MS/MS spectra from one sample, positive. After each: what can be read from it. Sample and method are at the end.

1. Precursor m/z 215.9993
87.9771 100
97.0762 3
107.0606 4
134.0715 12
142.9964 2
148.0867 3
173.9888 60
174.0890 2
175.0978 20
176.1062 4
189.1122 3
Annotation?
Losses from the precursor: C2H2O to 173.9888. No formula scored well. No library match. tR 737 s.

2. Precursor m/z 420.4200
81.0701 3
83.0858 9 C6H11+
87.9771 16
95.0855 3
97.1014 4 C7H13+
109.1014 4
121.1014 2
123.1169 2
152.9652 4
156.1749 100 C10H22N+
220.9520 10
237.9809 5
403.3958 3
420.4203 40 precursor
Identity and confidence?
C28H54NO+; most likely C28H53NO as [M+H]+. No structure assigned. tR 726 s.

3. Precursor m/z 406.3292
83.0857 3
142.1592 100 C9H20N+
360.3242 10 C22H43NNaO+
406.3299 9 precursor
Best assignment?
Ion formula probably C23H45NNaO3+. A better scan would help confirm this. tR 692 s.

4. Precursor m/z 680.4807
251.0476 3
327.0779 14 C18H16O4P+
383.1415 32 C22H24O4P+
383.1900 3
439.2034 57 C26H32O4P+
495.2663 100 C30H40O4P+
536.2139 2
551.3287 53 C34H48O4P+
607.3918 49 C38H56O4P+
663.4560 28 C42H64O4P+
Annotation?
Likely Tris(2,4-di-tert-butylphenyl)phosphate, CC(C)(C)c1ccc(OP(=O)(Oc2ccc(C(C)(C)C)cc2C(C)(C)C)Oc2ccc(C(C)(C)C)cc2C(C)(C)C)c(C(C)(C)C)c1 (C42H63O4P, [M+NH4]+). Likely class: Organic phosphoric acids and derivatives. tR 783 s.
Ranked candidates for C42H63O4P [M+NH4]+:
  Tris(2,4-di-tert-butylphenyl)phosphate, CC(C)(C)c1ccc(OP(=O)(Oc2ccc(C(C)(C)C)cc2C(C)(C)C)Oc2ccc(C(C)(C)C)cc2C(C)(C)C)c(C(C)(C)C)c1 0.84
  not listed 0.16

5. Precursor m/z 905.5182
347.1557 2
399.7229 2
404.7965 2
464.0350 2
523.2086 12 C31H32NaO6+
551.2059 100 C33H28N4NaO3+
595.1953 3
627.2267 13
651.0089 2
657.5922 3
697.5500 3
776.8080 3
808.8193 2
905.5074 4
Identity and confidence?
C55H70N4NaO6+; most likely C55H70N4O6 as [M+Na]+. No structure assigned. Likely class: Tetrapyrroles and derivatives. Another ion of the same compound would help confirm this. tR 729 s.

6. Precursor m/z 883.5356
91.8677 5
174.0273 4
258.8478 4
306.9177 5
445.2032 5 C29H25N4O+
453.9292 6
471.1813 6
472.1879 5 C27H26N3O5+
473.1970 10
517.2219 6
545.2177 100 C33H29N4O4+
572.4773 4
577.2485 12
604.2298 20
605.2397 62 C35H33N4O6+
855.5353 5
883.5326 9 precursor
Best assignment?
C55H71N4O6+; most likely C55H70N4O6 as [M+H]+. No structure assigned. Likely class: Tetrapyrroles and derivatives. tR 728 s.
Ranked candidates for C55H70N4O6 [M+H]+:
  pheophytin b, C=CC1=C(C)C2=CC3=NC(=C4C5=NC(=CC6=NC(=CC1=N2)C(C=O)=C6CC)C(C)=C5C(=O)C4C(=O)OC)C(CCC(=O)OCC=C(C)CCCC(C)CCCC(C)CCCC(C)C)C3C 0.30
  not listed 0.70

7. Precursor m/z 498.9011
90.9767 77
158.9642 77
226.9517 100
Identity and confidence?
Probably not a sample metabolite as such: salt cluster ion, C7H3O10F6Na6+. tR 786 s.

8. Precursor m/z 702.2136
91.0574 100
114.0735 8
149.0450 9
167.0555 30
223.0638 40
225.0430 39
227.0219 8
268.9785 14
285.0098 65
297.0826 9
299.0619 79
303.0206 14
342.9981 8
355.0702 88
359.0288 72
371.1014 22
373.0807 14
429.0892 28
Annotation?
Likely siloxane background ion. tR 718 s.

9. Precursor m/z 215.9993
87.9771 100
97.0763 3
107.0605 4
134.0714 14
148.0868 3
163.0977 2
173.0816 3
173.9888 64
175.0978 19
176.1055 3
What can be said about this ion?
Losses from the precursor: C2H2O to 173.9888. No formula scored well. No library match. tR 758 s.

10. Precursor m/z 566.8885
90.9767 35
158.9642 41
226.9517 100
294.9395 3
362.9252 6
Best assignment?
Likely inorganic or metal-containing ion. tR 786 s.

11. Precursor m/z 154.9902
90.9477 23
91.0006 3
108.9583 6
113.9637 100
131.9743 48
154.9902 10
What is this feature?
Likely inorganic or metal-containing ion. tR 787 s.

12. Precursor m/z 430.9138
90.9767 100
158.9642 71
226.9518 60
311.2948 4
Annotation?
Probably not a sample metabolite as such: salt cluster ion, C6H6O12Na7+. tR 784 s.

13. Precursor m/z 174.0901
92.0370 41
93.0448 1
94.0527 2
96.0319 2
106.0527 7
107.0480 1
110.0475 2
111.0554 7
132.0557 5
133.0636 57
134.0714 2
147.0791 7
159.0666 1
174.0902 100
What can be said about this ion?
Losses from the precursor: HCN to 147.0791. No formula scored well. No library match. tR 754 s.

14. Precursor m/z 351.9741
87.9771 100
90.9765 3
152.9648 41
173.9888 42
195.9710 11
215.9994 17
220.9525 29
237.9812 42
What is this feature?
Likely inorganic or metal-containing ion. tR 777 s.

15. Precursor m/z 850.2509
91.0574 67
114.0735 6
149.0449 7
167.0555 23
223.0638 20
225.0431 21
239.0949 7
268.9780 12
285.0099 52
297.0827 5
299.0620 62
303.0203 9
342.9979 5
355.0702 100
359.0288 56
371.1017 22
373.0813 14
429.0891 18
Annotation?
Likely siloxane background ion. tR 694 s.

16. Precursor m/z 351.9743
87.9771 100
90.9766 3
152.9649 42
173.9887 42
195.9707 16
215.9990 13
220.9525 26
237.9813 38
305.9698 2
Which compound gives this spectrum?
Likely inorganic or metal-containing ion. tR 748 s.

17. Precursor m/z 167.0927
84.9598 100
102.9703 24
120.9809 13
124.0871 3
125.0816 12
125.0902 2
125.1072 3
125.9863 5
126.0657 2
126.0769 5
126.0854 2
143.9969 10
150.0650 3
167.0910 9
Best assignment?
The ion is C7H11N4O+. A better scan would help confirm this. Some main peaks are unassigned, so the spectrum may be mixed. tR 786 s.

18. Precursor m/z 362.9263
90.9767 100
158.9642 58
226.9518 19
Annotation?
Probably not a sample metabolite as such: salt cluster ion, C5H5O10Na6+. tR 728 s.

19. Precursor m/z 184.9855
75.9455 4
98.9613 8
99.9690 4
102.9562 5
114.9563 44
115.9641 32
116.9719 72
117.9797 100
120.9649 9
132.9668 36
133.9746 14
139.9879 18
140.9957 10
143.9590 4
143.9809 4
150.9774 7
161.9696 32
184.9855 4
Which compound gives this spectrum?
Likely inorganic or metal-containing ion. tR 786 s.

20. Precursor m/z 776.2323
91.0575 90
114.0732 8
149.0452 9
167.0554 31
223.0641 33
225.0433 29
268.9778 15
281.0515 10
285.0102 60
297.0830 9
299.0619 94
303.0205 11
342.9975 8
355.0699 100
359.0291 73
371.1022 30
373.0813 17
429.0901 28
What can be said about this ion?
Likely siloxane background ion. tR 757 s.

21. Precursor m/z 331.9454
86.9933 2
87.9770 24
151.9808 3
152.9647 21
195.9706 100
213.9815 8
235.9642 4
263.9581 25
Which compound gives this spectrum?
Likely inorganic or metal-containing ion. tR 784 s.

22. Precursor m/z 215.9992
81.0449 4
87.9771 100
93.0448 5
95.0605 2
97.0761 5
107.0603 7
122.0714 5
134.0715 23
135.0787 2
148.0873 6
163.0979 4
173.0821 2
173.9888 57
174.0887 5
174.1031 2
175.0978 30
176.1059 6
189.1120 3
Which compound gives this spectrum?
Losses from the precursor: C2H2O to 173.9888. No formula scored well. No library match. tR 710 s.

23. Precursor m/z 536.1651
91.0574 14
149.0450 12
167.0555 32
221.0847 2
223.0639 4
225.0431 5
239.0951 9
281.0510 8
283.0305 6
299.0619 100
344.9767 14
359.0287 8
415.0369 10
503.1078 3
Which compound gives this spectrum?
Likely siloxane background ion. tR 720 s.

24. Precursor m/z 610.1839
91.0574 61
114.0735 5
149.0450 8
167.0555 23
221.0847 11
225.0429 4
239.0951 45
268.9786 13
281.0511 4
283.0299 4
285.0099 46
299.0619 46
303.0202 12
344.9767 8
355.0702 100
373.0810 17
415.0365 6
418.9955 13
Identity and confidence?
Likely siloxane background ion. tR 723 s.

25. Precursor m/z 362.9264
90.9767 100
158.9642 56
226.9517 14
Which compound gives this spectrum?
Probably not a sample metabolite as such: salt cluster ion, C5H5O10Na6+. tR 760 s.

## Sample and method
Source given for the study: environmental samples
Mass spectrometer: Q Exactive
Material: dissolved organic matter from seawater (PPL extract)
Extract: solid phase extraction (PPL), methanol
Method: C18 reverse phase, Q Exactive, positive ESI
Title: Lab ETNP 2017 and 2018
MassIVE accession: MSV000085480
